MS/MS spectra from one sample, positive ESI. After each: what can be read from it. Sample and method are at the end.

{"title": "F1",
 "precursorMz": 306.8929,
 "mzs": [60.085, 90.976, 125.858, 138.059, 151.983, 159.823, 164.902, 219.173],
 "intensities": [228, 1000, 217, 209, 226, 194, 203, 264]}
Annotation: Likely inorganic or metal-containing ion. Confidence 0.65. It comes off at 9.1 min. Energy setting: 35.

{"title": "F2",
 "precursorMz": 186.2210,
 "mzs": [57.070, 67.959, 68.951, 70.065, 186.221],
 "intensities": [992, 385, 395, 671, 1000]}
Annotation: Ion formula C12H28N+; adduct and structure open. It comes off at 9.1 min. Energy setting: 35.

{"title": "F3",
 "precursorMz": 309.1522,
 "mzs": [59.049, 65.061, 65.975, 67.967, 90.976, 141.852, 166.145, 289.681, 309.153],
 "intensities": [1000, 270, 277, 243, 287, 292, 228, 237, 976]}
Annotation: Best ion formula, uncertain: C12H22N4NaO4+. A better scan would help confirm this. The spectrum may be mixed. It comes off at 9.1 min. Energy setting: 35.

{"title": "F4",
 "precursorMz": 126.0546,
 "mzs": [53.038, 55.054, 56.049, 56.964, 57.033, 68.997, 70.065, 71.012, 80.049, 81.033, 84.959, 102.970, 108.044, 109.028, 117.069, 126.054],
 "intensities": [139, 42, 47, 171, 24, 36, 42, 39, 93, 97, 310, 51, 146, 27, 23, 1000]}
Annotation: Ion formula C6H8NO2+; adduct and structure open. May be an in-source fragment. Confidence 0.98. It comes off at 9.1 min. Energy setting: 35.
Peaks: 126.054: C6H8NO2+ precursor; 109.028: C6H5O2+ loss of NH3; 108.044: C6H6NO+ loss of H2O; 81.033: C5H5O+ loss of CH3NO; 80.049: C5H6N+ loss of CH2O2; 71.012: C3H3O2+ loss of C3H5N; 70.065: C4H8N+ loss of C2O2; 68.997: C3HO2+ loss of C3H7N; 57.033: C3H5O+ loss of C3H3NO; 56.049: C3H6N+ loss of C3H2O2; 55.054: C4H7+ loss of C2HNO2; 53.038: C4H5+ loss of C2H3NO2

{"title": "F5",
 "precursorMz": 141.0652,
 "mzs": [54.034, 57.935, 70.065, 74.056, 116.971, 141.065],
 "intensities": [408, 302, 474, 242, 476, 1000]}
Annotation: Ion formula C6H9N2O2+; adduct and structure open. The spectrum may be mixed. It comes off at 9.1 min. Energy setting: 35.

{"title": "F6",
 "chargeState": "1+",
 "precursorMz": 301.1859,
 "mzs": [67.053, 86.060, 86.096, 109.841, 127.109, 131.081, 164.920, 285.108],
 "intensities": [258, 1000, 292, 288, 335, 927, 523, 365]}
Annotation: Ion C13H25N4O4+, likely [M+H]+ of C13H24N4O4; structure open. Class: Carboxylic acids and derivatives. A better scan would help confirm this. Confidence 0.93. It comes off at 9.1 min. Energy setting: 35.
Structure candidates for C13H24N4O4 [M+H]+, most likely first: CC(C)CC(N)C(=O)NCC(=O)N1CC(O)CC1C(N)=O (in silico) 13%; CCC(C)C(N)C(=O)NCC(=O)N1CC(O)CC1C(N)=O (in silico) 7%; none of these 80%
Peaks: 131.081: C5H11N2O2+ loss of C8H14N2O2; 86.096: C5H12N+; 86.060: C4H8NO+; 67.053: C5H7+

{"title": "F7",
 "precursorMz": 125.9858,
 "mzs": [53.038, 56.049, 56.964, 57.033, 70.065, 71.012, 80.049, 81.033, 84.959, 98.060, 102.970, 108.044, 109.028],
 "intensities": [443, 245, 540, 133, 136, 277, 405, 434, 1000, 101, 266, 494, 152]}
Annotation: Unassigned. The spectrum may be mixed. It comes off at 9.1 min. Energy setting: 35.

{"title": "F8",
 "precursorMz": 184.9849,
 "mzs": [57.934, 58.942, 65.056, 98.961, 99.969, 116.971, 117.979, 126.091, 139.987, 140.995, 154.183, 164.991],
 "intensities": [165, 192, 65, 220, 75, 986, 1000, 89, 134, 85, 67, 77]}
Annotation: Likely inorganic or metal-containing ion. Confidence 0.80. It comes off at 9.1 min. Energy setting: 35.

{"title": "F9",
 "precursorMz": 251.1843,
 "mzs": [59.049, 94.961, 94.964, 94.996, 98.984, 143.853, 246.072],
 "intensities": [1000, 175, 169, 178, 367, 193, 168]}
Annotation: Best ion formula, uncertain: C12H27O5+. Some main peaks are unassigned, so the spectrum may be mixed. It comes off at 9.1 min. Energy setting: 35.

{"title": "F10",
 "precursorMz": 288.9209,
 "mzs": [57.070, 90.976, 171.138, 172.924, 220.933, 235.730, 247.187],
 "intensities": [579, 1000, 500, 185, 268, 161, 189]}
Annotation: Unassigned. It comes off at 9.2 min. Energy setting: 35.

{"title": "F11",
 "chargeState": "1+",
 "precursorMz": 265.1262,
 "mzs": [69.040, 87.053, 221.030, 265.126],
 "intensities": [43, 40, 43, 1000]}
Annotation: Ion formula C10H18N4NaO3+; adduct and structure open. This ion alone may not settle the call. It comes off at 9.2 min. Energy setting: 35.

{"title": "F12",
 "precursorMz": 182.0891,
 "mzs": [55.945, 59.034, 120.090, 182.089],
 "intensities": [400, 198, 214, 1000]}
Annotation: Ion formula C6H13N3NaO2+; adduct and structure open. This ion alone may not settle the call. It comes off at 9.2 min. Energy setting: 35.

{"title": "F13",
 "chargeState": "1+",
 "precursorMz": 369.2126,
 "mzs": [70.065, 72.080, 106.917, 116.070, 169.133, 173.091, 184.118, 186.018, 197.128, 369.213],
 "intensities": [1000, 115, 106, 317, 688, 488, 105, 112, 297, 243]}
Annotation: Likely Pro-Val-Gly-Pro, CC(C)C(NC(=O)C1CCCN1)C(=O)NCC(=O)N1CCCC1C(=O)O or a close isomer (C17H28N4O5, [M+H]+). Class: Polypeptides. Confidence 0.71. It comes off at 9.2 min. Energy setting: 35.
Structure candidates for C17H28N4O5 [M+H]+, most likely first: Pro-Val-Gly-Pro, CC(C)C(NC(=O)C1CCCN1)C(=O)NCC(=O)N1CCCC1C(=O)O 71%; none of these 29%
Peaks: 369.213: C17H29N4O5+ precursor; 197.128: C10H17N2O2+ loss of C7H12N2O3; 173.091: C7H13N2O3+ loss of C10H16N2O2; 169.133: C9H17N2O+; 116.070: C5H10NO2+; 72.080: C4H10N+; 70.065: C4H8N+

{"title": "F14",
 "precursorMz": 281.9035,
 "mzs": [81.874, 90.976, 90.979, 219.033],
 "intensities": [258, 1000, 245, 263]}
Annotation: Likely inorganic or metal-containing ion. Confidence 0.65. It comes off at 9.2 min. Energy setting: 35.

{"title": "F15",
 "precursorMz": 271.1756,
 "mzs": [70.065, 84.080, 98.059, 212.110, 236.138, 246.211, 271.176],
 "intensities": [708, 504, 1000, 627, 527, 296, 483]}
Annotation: Ion C12H23N4O3+, likely [M+H]+ of C12H22N4O3; structure open. Confidence 0.80. It comes off at 9.2 min. Energy setting: 35.
Structure candidates for C12H22N4O3 [M+H]+, most likely first: NCCCCC(NC(=O)C1CCCN1C=O)C(N)=O (in silico) 20%; none of these 80%
Peaks: 271.176: C12H23N4O3+ precursor; 236.138: C12H18N3O2+ loss of H2O + NH3; 98.059: C5H8NO+ loss of C7H15N3O2; 84.080: C5H10N+ loss of C7H13N3O3; 70.065: C4H8N+

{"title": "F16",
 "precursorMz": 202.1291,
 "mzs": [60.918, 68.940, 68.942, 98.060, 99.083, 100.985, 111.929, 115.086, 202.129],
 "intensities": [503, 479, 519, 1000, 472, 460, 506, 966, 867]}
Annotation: Ion formula C7H16N5O2+; adduct and structure open. A better scan would help confirm this. The spectrum may be mixed. It comes off at 9.2 min. Energy setting: 35.

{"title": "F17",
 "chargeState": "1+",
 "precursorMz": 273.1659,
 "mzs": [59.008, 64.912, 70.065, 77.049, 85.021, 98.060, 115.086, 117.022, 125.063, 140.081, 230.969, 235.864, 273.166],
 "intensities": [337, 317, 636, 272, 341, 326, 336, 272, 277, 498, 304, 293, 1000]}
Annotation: Ion formula C10H21N6O3+; adduct and structure open. A better scan would help confirm this. It comes off at 9.2 min. Energy setting: 35.

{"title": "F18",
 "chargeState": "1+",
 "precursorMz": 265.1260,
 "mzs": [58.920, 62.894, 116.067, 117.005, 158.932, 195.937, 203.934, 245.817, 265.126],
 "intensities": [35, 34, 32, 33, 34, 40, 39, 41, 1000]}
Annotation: Ion formula C10H18N4NaO3+; adduct and structure open. This ion alone may not settle the call. It comes off at 9.2 min. Energy setting: 35.

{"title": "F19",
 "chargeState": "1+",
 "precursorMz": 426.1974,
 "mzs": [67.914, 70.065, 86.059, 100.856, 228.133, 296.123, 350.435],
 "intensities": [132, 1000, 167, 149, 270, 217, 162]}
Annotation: Unknown. It comes off at 9.2 min. Energy setting: 35.

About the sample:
Sample origin: Homo sapiens
Acquired on: Obitrap ID-X Tribrid
Clinical group: deceased body donor
Decomposition stage: Skeletonised
Time: 790 days post-mortem
Material: tibial bone
Method: HILIC, positive ESI, metabolomics
Study: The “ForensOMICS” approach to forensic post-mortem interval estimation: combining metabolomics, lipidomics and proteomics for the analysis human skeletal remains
